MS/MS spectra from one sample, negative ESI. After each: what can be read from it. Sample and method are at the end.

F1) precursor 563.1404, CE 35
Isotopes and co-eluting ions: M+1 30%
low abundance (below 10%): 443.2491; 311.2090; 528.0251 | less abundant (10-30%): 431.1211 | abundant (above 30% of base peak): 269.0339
Ion formula C26H27O14-; adduct and structure open. A better scan would help confirm this. Much of the strong signal is not assigned to this ion. Eluted at 65.1 min.

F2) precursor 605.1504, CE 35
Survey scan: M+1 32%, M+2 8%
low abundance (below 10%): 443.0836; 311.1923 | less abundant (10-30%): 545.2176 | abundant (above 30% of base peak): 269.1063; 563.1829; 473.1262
Tentative composition C28H29O15-. A better scan would help confirm this. Much of the strong signal is not assigned to this ion. Eluted at 65.2 min.

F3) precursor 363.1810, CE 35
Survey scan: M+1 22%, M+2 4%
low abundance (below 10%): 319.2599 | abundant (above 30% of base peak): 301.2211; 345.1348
Tentative composition C20H27O6-. Much of the strong signal is not assigned to this ion. Eluted at 65.2 min.

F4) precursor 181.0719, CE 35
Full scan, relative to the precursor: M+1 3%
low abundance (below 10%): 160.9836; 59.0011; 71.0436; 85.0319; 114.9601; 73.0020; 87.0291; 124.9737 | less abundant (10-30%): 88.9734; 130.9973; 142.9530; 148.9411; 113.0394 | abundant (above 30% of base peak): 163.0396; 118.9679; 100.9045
Tentative composition C6H13O6-. Much of the strong signal is not assigned to this ion. Eluted at 65.4 min.

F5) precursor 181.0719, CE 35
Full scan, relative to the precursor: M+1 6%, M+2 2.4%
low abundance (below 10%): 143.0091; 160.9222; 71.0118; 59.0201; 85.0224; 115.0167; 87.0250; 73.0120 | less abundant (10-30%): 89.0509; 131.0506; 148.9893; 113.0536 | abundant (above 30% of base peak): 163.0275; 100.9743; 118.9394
Tentative composition C6H13O6-. Much of the strong signal is not assigned to this ion. Eluted at 66.0 min.

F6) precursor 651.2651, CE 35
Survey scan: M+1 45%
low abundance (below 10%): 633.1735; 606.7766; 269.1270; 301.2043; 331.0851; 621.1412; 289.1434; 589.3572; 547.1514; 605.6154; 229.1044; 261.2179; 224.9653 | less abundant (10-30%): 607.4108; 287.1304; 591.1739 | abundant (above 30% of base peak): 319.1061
Tentative composition C32H43O14-. A better scan would help confirm this. Eluted at 66.0 min.

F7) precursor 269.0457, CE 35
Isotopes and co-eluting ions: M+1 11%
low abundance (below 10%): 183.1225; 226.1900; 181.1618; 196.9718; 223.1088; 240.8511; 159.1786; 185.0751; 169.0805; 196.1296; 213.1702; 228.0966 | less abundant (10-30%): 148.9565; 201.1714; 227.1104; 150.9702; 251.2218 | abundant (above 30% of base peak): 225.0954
Tentative composition C15H9O5-. A better scan would help confirm this. Much of the strong signal is not assigned to this ion. Eluted at 66.2 min.

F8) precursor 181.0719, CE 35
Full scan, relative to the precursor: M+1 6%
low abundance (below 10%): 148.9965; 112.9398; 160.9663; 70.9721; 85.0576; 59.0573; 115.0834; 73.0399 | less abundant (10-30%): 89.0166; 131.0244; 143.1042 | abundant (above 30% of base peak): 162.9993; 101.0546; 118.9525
Tentative composition C6H13O6-. A better scan would help confirm this. Much of the strong signal is not assigned to this ion. Eluted at 66.5 min.

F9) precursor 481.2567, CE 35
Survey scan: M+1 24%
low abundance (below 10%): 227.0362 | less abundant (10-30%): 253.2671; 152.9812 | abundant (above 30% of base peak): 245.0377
Likely the lipid LPG 16:1 (C22H43O9P, [M-H]-). Eluted at 66.7 min.

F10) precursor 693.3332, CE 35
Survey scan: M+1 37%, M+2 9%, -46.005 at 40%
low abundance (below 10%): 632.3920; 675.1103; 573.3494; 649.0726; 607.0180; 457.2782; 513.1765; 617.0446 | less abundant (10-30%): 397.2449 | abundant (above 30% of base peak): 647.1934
Tentative composition C32H53O16-. A better scan would help confirm this. Much of the strong signal is not assigned to this ion. Eluted at 66.8 min.

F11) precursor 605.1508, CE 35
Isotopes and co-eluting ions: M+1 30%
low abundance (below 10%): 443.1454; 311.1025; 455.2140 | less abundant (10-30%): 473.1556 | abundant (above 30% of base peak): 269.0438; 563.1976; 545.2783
Tentative composition C28H29O15-. A better scan would help confirm this. Much of the strong signal is not assigned to this ion. Eluted at 66.9 min.

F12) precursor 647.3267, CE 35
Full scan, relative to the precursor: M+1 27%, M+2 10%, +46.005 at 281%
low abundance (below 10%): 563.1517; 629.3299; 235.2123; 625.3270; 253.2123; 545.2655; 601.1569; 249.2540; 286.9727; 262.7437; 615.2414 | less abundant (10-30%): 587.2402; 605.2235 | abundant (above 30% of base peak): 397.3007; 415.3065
Tentative composition C31H51O14-. Another ion of the same compound would help confirm this. Eluted at 66.9 min.

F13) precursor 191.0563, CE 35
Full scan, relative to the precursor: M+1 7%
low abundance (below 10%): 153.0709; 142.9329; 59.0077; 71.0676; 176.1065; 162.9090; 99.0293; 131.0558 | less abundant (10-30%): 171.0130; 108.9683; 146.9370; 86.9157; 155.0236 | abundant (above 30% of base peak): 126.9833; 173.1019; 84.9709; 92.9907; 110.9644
Tentative composition C7H11O6-. A better scan would help confirm this. Much of the strong signal is not assigned to this ion. Eluted at 67.0 min.

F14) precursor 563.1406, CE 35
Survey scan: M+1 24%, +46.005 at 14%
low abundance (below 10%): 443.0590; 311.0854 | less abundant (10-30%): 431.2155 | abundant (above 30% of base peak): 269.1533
Tentative composition C26H27O14-. A better scan would help confirm this. Eluted at 67.0 min.

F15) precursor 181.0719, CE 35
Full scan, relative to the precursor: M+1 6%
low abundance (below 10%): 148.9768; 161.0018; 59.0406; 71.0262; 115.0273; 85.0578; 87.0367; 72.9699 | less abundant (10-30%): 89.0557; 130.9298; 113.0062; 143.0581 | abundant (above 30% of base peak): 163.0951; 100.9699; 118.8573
Tentative composition C6H13O6-. A better scan would help confirm this. Much of the strong signal is not assigned to this ion. Eluted at 67.1 min.

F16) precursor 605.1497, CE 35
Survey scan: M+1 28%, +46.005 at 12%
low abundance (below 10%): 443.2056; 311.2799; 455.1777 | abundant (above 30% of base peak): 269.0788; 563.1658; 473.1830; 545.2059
Ion formula C28H29O15-; adduct and structure open. A better scan would help confirm this. Much of the strong signal is not assigned to this ion. Eluted at 67.2 min.

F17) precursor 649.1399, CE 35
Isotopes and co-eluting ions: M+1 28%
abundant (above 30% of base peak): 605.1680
Tentative composition C29H29O17-. A better scan would help confirm this. Much of the strong signal is not assigned to this ion. Eluted at 67.9 min.

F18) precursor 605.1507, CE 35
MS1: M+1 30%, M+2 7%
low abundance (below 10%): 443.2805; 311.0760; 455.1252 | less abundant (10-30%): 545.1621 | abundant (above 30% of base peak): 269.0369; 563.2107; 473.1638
Tentative composition C28H29O15-. A better scan would help confirm this. Much of the strong signal is not assigned to this ion. Eluted at 67.9 min.

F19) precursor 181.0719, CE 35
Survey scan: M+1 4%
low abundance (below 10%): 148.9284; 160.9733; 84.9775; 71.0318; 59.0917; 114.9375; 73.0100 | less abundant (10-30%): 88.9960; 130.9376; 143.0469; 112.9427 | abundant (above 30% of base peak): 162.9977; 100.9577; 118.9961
Tentative composition C6H13O6-. Much of the strong signal is not assigned to this ion. Eluted at 68.0 min.

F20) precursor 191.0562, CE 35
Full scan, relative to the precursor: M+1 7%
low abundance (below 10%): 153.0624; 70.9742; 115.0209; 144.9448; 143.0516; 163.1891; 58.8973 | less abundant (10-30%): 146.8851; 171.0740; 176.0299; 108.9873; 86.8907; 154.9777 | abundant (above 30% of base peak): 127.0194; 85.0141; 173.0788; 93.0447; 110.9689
Tentative composition C7H11O6-. A better scan would help confirm this. Much of the strong signal is not assigned to this ion. Eluted at 68.2 min.

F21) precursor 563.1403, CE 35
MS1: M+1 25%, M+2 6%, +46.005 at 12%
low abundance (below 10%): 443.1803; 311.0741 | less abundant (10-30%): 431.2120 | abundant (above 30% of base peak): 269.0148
C26H27O14-; most likely C26H28O14 as [M-H]-. No structure assigned. A better scan would help confirm this. Eluted at 68.2 min.
Structure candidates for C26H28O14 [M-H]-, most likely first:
- Apiin, O=c1cc(-c2ccc(O)cc2)oc2cc(OC3OC(CO)C(O)C(O)C3OC3OCC(O)(CO)C3O)cc(O)c12 (30%)
- O=c1cc(-c2ccc(O)cc2)oc2cc(OC3OC(CO)C(OC4OCC(O)(CO)C4O)C(O)C3O)cc(O)c12 (5%)
- O=c1cc(-c2ccc(OC3OC(CO)C(OC4OC(CO)C(O)C4O)C(O)C3O)cc2)oc2cc(O)cc(O)c12 (3%)
- lucidin 3-O-beta-primveroside, O=C1c2ccccc2C(=O)c2c1cc(OC1OC(COC3OCC(O)C(O)C3O)C(O)C(O)C1O)c(CO)c2O (3%)
- O=c1cc(-c2ccc(O)cc2)oc2cc(OC3OC(CO)C(O)C(O)C3OC3OCC(O)C(O)C3O)cc(O)c12 (3%)
- other (56%)

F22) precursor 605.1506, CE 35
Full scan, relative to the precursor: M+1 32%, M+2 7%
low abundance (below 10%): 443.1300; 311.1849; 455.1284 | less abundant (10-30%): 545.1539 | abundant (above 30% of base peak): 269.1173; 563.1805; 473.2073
Tentative composition C28H29O15-. A better scan would help confirm this. Eluted at 68.4 min.

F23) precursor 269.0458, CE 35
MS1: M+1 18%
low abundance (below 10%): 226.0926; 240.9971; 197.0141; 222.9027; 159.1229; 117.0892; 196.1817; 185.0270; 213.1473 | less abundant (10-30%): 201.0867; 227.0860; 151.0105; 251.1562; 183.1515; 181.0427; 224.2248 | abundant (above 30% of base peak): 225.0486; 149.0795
Tentative composition C15H9O5-. A better scan would help confirm this. Much of the strong signal is not assigned to this ion. Eluted at 68.4 min.

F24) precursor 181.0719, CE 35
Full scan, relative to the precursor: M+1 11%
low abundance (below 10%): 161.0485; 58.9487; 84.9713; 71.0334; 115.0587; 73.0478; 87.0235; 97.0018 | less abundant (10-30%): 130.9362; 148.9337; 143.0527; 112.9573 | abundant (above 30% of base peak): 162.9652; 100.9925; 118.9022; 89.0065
Tentative composition C6H13O6-. A better scan would help confirm this. Much of the strong signal is not assigned to this ion. Eluted at 68.6 min.

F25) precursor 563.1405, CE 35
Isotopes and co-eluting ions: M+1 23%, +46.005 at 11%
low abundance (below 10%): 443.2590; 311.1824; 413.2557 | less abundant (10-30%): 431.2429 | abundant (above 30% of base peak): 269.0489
Ion formula C26H27O14-; adduct and structure open. A better scan would help confirm this. Eluted at 68.7 min.

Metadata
Listed for the study as a whole: Petroselinum crispum, blank sample
Mass spectrometer: LTQ-FT (Thermo Fisher Scientific)
This injection: organism: Petroselinum crispum; treatment: greenhouse grown; tissue: shoot
Title: LC-MS analysis of parsley
